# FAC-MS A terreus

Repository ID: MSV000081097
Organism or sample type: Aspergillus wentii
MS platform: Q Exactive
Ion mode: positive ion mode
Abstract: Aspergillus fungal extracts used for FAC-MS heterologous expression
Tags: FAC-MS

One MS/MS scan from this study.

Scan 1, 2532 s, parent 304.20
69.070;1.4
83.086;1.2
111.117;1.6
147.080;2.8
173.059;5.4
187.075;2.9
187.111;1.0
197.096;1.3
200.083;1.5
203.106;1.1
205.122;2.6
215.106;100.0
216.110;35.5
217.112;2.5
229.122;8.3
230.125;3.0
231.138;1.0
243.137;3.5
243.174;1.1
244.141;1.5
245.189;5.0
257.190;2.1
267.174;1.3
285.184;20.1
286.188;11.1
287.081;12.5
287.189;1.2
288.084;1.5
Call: Tentative composition C19H27O3+. The selected precursor is its M+1 isotope peak. Confidence 0.76.
